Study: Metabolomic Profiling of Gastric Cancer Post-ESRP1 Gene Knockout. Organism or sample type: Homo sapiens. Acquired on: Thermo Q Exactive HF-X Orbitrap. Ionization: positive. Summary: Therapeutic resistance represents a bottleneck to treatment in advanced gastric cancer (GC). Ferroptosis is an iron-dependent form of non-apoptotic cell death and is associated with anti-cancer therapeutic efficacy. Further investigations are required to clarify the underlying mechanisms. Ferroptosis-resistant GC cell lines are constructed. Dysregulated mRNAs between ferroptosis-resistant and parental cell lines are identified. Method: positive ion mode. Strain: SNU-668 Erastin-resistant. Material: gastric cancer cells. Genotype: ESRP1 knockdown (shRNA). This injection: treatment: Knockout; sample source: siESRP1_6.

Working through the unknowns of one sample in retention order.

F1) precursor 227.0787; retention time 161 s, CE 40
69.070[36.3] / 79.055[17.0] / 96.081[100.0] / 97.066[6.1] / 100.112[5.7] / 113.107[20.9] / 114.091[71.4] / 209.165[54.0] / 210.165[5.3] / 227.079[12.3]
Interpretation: [M+Na]+ of C11H12N2O2; best candidate, uncertain: Tryptophan, NC(Cc1c[nH]c2ccccc12)C(=O)O. Class: Indoles and derivatives. The spectrum may be mixed.
Peaks:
- 69.070 C5H9+
- 79.055 C6H7+
- 96.081 C6H10N+
- 97.066 C6H9O+
- 227.079 C11H12N2NaO2+ precursor
Chance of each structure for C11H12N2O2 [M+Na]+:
- Tryptophan, NC(Cc1c[nH]c2ccccc12)C(=O)O 0.69
- not listed 0.31

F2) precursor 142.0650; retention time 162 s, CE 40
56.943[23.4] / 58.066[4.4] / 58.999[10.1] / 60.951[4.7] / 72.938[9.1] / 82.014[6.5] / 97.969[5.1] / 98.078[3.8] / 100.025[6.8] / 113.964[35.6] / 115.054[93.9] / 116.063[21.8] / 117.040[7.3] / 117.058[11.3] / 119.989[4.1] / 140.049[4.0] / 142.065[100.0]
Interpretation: Tentative composition C10H8N+. The spectrum may be mixed.
Peaks:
- 115.054 C9H7+
- 116.063 C9H8+•
- 142.065 C10H8N+ precursor

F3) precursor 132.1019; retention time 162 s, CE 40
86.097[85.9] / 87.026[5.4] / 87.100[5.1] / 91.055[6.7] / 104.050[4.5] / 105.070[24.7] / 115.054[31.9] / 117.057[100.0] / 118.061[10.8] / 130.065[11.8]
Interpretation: Likely formula C6H13NO2 ([M+H]+, ion C6H14NO2+).
